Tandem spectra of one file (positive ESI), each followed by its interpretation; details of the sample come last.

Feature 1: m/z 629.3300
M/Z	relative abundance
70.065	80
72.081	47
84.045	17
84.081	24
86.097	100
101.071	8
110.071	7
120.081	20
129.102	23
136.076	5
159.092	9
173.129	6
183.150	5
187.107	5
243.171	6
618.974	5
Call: Tentative composition C27H46N7O10+. What was isolated is the M+1 isotope of that ion. RT = 3.4 min

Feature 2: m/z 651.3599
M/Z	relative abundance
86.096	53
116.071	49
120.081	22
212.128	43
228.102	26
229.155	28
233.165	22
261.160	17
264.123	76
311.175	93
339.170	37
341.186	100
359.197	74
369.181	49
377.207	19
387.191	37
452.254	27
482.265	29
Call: Tentative composition C32H51N4O10+. RT = 3.4 min.
Peak assignments: 86.096: C5H12N+; 116.071: C5H10NO2+; 120.081: C8H10N+; 212.128: C11H18NO3+; 228.102: C14H14NO2+; 229.155: C11H21N2O3+; 233.165: C14H21N2O+; 261.160: C15H21N2O2+; 264.123: C14H18NO4+; 311.175: C19H23N2O2+; 339.170: C20H23N2O3+; 341.186: C20H25N2O3+; 359.197: C20H27N2O4+; 369.181: C21H25N2O4+; 377.207: C20H29N2O5+; 387.191: C21H27N2O5+

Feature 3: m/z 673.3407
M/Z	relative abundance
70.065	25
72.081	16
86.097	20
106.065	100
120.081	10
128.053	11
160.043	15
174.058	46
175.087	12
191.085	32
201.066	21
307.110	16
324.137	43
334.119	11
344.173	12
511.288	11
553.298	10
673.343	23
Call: C32H50N4NaO10+; most likely C32H50N4O10 as [M+Na]+. No structure assigned. A better scan would help confirm this. RT = 3.4 min.
Peak assignments: 70.065: C4H8N+; 72.081: C4H10N+; 86.097: C5H12N+; 106.065: C7H8N+; 120.081: C8H10N+; 175.087: C10H11N2O+; 191.085: C15H11+; 201.066: C11H9N2O2+; 344.173: C20H23N3NaO+; 673.343: C32H50N4NaO10+ precursor

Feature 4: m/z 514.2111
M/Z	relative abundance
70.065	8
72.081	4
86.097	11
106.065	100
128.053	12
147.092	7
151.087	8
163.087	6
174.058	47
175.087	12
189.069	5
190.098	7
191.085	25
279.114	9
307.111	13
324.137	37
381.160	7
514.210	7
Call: C25H32N5O5S+; most likely C25H31N5O5S as [M+H]+. No structure assigned. RT = 3.4 min.
Peak assignments: 70.065: C4H8N+; 72.081: C4H10N+; 86.097: C5H12N+; 106.065: C7H8N+; 128.053: C6H10NS+; 147.092: C9H11N2+; 151.087: C8H11N2O+; 163.087: C9H11N2O+; 174.058: C7H12NO2S+; 175.087: C10H11N2O+; 189.069: C7H13N2O2S+; 190.098: C10H12N3O+; 191.085: C7H15N2O2S+; 279.114: C17H15N2O2+; 381.160: C17H25N4O4S+; 514.210: C25H32N5O5S+ precursor
Structure candidates for C25H31N5O5S [M+H]+, most likely first: CC1(C)SC(CNC(=O)C(NC(=O)CNC(=O)C(N)c2ccccc2)c2ccccc2)NC1C(=O)O (in silico), p=11%; not listed, p=89%

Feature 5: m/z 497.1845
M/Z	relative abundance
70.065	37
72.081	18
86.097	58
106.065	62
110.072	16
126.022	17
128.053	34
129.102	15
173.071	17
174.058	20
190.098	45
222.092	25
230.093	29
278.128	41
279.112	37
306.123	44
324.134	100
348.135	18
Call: Tentative composition C25H29N4O5S+. This ion alone may not settle the call. RT = 3.4 min.
Peak assignments: 70.065: C4H8N+; 72.081: C4H10N+; 86.097: C5H12N+; 106.065: C7H8N+; 110.072: C5H8N3+; 126.022: C2H8NO3S+; 128.053: C6H10NS+; 129.102: C6H13N2O+; 173.071: C10H9N2O+; 174.058: C7H12NO2S+; 190.098: C10H12N3O+; 230.093: C12H12N3O2+; 278.128: C17H16N3O+; 306.123: C18H16N3O2+; 324.134: C18H18N3O3+; 348.135: C20H18N3O3+

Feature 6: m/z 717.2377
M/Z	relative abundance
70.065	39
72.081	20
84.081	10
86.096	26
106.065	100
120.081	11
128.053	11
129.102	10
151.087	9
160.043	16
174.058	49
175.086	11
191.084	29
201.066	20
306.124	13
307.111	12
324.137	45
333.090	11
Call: Tentative composition C32H41N6O9S2+. Class: Carboxylic acids and derivatives. RT = 3.4 min.
Peak assignments: 70.065: C4H8N+; 72.081: C4H10N+; 84.081: C5H10N+; 86.096: C5H12N+; 106.065: C7H8N+; 120.081: C8H10N+; 128.053: C6H10NS+; 129.102: C6H13N2O+; 151.087: C8H11N2O+; 160.043: C6H10NO2S+; 174.058: C7H12NO2S+; 175.086: C10H11N2O+; 191.084: C7H15N2O2S+

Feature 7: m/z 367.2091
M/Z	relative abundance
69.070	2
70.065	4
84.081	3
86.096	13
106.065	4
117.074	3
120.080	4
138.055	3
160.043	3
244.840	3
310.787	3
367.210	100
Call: By mass alone: 138.055 C7H8NO2+, 120.080 C8H10N+, 106.065 C7H8N+, 86.096 C5H12N+, 84.081 C5H10N+, 70.065 C4H8N+, 69.070 C5H9+. Often a marker: 120.080 (phenylalanine immonium), 86.096 (leucine or isoleucine immonium), 84.081 (lysine or pipecolate immonium); isomers are possible. No confident formula. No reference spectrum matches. RT = 3.4 min

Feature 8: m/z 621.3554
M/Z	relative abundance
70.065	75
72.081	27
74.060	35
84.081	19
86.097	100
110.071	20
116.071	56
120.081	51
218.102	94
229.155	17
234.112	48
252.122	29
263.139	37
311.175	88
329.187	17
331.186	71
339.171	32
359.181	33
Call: By mass alone: 120.081 C8H10N+, 116.071 C5H10NO2+, 110.071 C5H8N3+, 86.097 C5H12N+, 84.081 C5H10N+, 74.060 C3H8NO+, 72.081 C4H10N+, 70.065 C4H8N+. Often a marker: 120.081 (phenylalanine immonium), 110.071 (histidine immonium), 86.097 (leucine or isoleucine immonium); isomers are possible. No confident formula. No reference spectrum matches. RT = 3.5 min

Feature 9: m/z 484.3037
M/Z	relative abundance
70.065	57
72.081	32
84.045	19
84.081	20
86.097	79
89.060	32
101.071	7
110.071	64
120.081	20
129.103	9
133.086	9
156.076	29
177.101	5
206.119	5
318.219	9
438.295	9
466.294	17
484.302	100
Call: Tentative composition C24H42N3O7+. A better scan would help confirm this. RT = 3.5 min.
Peak assignments: 70.065: C4H8N+; 72.081: C4H10N+; 84.045: C4H6NO+; 84.081: C5H10N+; 86.097: C5H12N+; 101.071: C4H9N2O+; 110.071: C5H8N3+; 120.081: C8H10N+; 129.103: C6H13N2O+; 156.076: C6H10N3O2+; 206.119: C12H16NO2+; 438.295: C23H40N3O5+; 466.294: C24H40N3O6+; 484.302: C24H42N3O7+ precursor

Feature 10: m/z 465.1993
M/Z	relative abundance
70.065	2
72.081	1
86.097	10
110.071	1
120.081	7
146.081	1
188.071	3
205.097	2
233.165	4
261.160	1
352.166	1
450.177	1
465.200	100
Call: C24H30N2NaO6+; most likely C24H30N2O6 as [M+Na]+. No structure assigned. This ion alone may not settle the call. RT = 3.5 min.
Peak assignments: 70.065: C4H8N+; 72.081: C4H10N+; 86.097: C5H12N+; 120.081: C8H10N+; 146.081: C6H12NO3+; 188.071: C11H10NO2+; 205.097: C11H13N2O2+; 233.165: C14H21N2O+; 261.160: C15H21N2O2+; 450.177: C23H27N2NaO6+•; 465.200: C24H30N2NaO6+ precursor

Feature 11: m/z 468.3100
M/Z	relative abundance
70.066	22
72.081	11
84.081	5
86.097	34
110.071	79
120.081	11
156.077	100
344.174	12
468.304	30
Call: By mass alone: 156.077 C6H10N3O2+, 120.081 C8H10N+, 110.071 C5H8N3+, 86.097 C5H12N+, 84.081 C5H10N+, 72.081 C4H10N+, 70.066 C4H8N+. Often a marker: 110.071 (histidine immonium), 86.097 (leucine or isoleucine immonium), 70.066 (proline immonium); isomers are possible. No confident formula. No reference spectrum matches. RT = 3.5 min

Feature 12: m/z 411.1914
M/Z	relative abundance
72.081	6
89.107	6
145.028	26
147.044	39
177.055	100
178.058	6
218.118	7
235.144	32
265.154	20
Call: [M+H]+ of C23H26N2O5, probably COc1cc(C=CC(=O)NCCCCNC(=O)C=Cc2ccc(O)cc2)ccc1O. Class: Cinnamic acids and derivatives. RT = 3.5 min.
Peak assignments: 72.081: C4H10N+; 89.107: C4H13N2+; 145.028: C9H5O2+; 147.044: C9H7O2+ coumaroyl acylium; 177.055: C10H9O3+ feruloyl acylium; 218.118: C13H16NO2+ (piece *CCCCNC(=O)C=Cc1ccc(O)cc1); 235.144: C13H19N2O2+ (piece *NCCCCNC(=O)C=Cc1ccc(O)cc1); 265.154: C14H21N2O3+
Structure candidates for C23H26N2O5 [M+H]+, most likely first: COc1cc(C=CC(=O)NCCCCNC(=O)C=Cc2ccc(O)cc2)ccc1O, p=71%; Coumaroyl feruloylputrescine, COc1cc(C=CC(=O)N(CCCCN)C(=O)C=Cc2ccc(O)cc2)ccc1O, p=4%; not listed, p=25%

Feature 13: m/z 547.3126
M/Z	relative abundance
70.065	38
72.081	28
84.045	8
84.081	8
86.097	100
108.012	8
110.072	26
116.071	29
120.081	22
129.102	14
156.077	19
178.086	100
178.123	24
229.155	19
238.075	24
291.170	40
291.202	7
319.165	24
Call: C28H43N4O7+; most likely C28H42N4O7 as [M+H]+. No structure assigned. A better scan would help confirm this. RT = 3.6 min.
Peak assignments: 70.065: C4H8N+; 72.081: C4H10N+; 84.045: C4H6NO+; 84.081: C5H10N+; 86.097: C5H12N+; 110.072: C5H8N3+; 116.071: C5H10NO2+; 120.081: C8H10N+; 129.102: C6H13N2O+; 156.077: C6H10N3O2+; 178.086: C10H12NO2+; 178.123: C11H16NO+; 229.155: C11H21N2O3+; 238.075: C14H10N2O2+•; 291.170: C16H23N2O3+; 291.202: C12H27N4O4+; 319.165: C17H23N2O4+

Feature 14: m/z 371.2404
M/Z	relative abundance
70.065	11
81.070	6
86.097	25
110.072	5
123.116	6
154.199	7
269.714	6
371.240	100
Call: By mass alone: 123.116 C9H15+, 86.097 C5H12N+, 81.070 C6H9+, 70.065 C4H8N+. Often a marker: 86.097 (leucine or isoleucine immonium), 70.065 (proline immonium); isomers are possible. No confident formula. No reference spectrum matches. RT = 3.6 min

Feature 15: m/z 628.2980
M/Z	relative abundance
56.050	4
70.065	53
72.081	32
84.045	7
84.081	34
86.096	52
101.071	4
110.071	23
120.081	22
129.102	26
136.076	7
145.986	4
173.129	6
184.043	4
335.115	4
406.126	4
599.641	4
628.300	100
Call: By mass alone: 136.076 C8H10NO+, 129.102 C6H13N2O+, 120.081 C8H10N+, 110.071 C5H8N3+, 101.071 C4H9N2O+, 86.096 C5H12N+, 84.081 C5H10N+, 84.045 C4H6NO+, 72.081 C4H10N+, 70.065 C4H8N+, 56.050 C3H6N+. Often a marker: 120.081 (phenylalanine immonium), 110.071 (histidine immonium), 86.096 (leucine or isoleucine immonium); isomers are possible. No confident formula. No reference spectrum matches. RT = 3.6 min

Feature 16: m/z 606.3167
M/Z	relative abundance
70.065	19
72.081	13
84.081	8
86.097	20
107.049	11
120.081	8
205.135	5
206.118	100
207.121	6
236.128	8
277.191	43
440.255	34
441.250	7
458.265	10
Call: Tentative composition C29H44N5O9+. A better scan would help confirm this. RT = 3.6 min.
Peak assignments: 70.065: C4H8N+; 72.081: C4H10N+; 84.081: C5H10N+; 86.097: C5H12N+; 107.049: C7H7O+; 120.081: C8H10N+; 205.135: C12H17N2O+; 206.118: C12H16NO2+; 236.128: C13H18NO3+; 277.191: C16H25N2O2+; 440.255: C25H34N3O4+; 458.265: C25H36N3O5+

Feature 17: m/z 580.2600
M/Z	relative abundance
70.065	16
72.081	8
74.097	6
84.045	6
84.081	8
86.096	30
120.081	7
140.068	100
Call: By mass alone: 120.081 C8H10N+, 86.096 C5H12N+, 84.081 C5H10N+, 84.045 C4H6NO+, 74.097 C4H12N+, 72.081 C4H10N+, 70.065 C4H8N+. Often a marker: 86.096 (leucine or isoleucine immonium), 70.065 (proline immonium); isomers are possible. No confident formula. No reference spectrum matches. RT = 3.6 min

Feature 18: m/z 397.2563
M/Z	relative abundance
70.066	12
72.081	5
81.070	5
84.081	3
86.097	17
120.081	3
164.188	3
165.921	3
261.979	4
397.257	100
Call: By mass alone: 120.081 C8H10N+, 86.097 C5H12N+, 84.081 C5H10N+, 81.070 C6H9+, 72.081 C4H10N+, 70.066 C4H8N+. Often a marker: 120.081 (phenylalanine immonium), 86.097 (leucine or isoleucine immonium), 84.081 (lysine or pipecolate immonium); isomers are possible. No confident formula. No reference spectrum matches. RT = 3.6 min

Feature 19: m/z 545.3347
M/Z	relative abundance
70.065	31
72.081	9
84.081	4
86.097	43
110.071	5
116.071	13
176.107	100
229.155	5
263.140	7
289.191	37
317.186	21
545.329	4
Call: Tentative composition C29H45N4O6+. A better scan would help confirm this. RT = 3.7 min.
Peak assignments: 70.065: C4H8N+; 72.081: C4H10N+; 84.081: C5H10N+; 86.097: C5H12N+; 110.071: C5H8N3+; 116.071: C5H10NO2+; 176.107: C11H14NO+; 229.155: C11H21N2O3+; 263.140: C14H19N2O3+; 289.191: C17H25N2O2+; 317.186: C18H25N2O3+; 545.329: C29H45N4O6+ precursor

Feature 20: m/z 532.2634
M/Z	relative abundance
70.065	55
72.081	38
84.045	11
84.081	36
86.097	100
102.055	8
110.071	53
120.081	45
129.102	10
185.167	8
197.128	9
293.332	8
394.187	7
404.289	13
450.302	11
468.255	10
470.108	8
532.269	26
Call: By mass alone: 120.081 C8H10N+, 110.071 C5H8N3+, 102.055 C4H8NO2+, 86.097 C5H12N+, 84.081 C5H10N+, 84.045 C4H6NO+, 72.081 C4H10N+, 70.065 C4H8N+. Often a marker: 120.081 (phenylalanine immonium), 110.071 (histidine immonium), 86.097 (leucine or isoleucine immonium); isomers are possible. Formula candidates: C25H39N3NaO8+ (score 0.13, explains 83%). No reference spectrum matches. RT = 3.7 min

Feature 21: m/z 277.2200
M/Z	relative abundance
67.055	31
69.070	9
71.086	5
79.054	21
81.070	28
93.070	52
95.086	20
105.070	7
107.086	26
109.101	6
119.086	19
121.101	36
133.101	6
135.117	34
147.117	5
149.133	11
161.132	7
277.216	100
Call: By mass alone: 71.086 C5H11+, 69.070 C5H9+, 67.055 C5H7+. Formula candidates: C15H33O2S+ (score 0.15, explains 91%). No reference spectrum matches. RT = 3.7 min

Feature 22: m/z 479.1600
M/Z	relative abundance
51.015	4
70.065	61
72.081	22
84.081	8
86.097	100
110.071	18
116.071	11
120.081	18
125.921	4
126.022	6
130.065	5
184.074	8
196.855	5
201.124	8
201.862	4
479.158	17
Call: By mass alone: 130.065 C9H8N+, 120.081 C8H10N+, 116.071 C5H10NO2+, 110.071 C5H8N3+, 86.097 C5H12N+, 84.081 C5H10N+, 72.081 C4H10N+, 70.065 C4H8N+. Often a marker: 120.081 (phenylalanine immonium), 110.071 (histidine immonium), 70.065 (proline immonium); isomers are possible. Formula candidates: C29H23N2O5+ (score 0.50, explains 77%); C21H27N4O7S+ (score 0.12, explains 85%). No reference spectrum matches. RT = 3.7 min

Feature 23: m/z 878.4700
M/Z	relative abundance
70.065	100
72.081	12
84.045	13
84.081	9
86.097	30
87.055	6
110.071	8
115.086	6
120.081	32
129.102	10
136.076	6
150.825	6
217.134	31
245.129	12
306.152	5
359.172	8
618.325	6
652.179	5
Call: By mass alone: 136.076 C8H10NO+, 129.102 C6H13N2O+, 120.081 C8H10N+, 115.086 C5H11N2O+, 110.071 C5H8N3+, 87.055 C3H7N2O+, 86.097 C5H12N+, 84.081 C5H10N+, 84.045 C4H6NO+, 72.081 C4H10N+, 70.065 C4H8N+. Often a marker: 120.081 (phenylalanine immonium), 86.097 (leucine or isoleucine immonium), 70.065 (proline immonium); isomers are possible. No confident formula. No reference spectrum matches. RT = 3.7 min

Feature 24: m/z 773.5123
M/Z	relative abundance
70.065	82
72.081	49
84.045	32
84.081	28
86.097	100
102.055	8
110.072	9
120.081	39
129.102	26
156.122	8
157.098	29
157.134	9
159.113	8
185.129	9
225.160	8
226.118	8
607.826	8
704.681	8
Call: By mass alone: 157.134 C8H17N2O+, 157.098 C7H13N2O2+, 129.102 C6H13N2O+, 120.081 C8H10N+, 102.055 C4H8NO2+, 86.097 C5H12N+, 84.081 C5H10N+, 84.045 C4H6NO+, 72.081 C4H10N+, 70.065 C4H8N+. Often a marker: 120.081 (phenylalanine immonium), 86.097 (leucine or isoleucine immonium), 84.081 (lysine or pipecolate immonium); isomers are possible. No confident formula. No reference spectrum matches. RT = 3.8 min

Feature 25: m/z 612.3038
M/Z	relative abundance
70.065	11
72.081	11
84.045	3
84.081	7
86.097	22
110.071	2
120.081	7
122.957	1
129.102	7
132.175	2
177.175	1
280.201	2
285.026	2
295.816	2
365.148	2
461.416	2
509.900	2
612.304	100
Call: By mass alone: 129.102 C6H13N2O+, 120.081 C8H10N+, 110.071 C5H8N3+, 86.097 C5H12N+, 84.081 C5H10N+, 84.045 C4H6NO+, 72.081 C4H10N+, 70.065 C4H8N+. Often a marker: 120.081 (phenylalanine immonium), 86.097 (leucine or isoleucine immonium), 84.081 (lysine or pipecolate immonium); isomers are possible. No confident formula. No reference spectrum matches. RT = 3.8 min

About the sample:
Source: Mus musculus
Mass spectrometer: Q Exactive
Material: stomach
Extract: methanol-water (1:1)
Method: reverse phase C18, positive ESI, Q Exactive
Project: ABX 3D Mouse Plates 1-16
Repository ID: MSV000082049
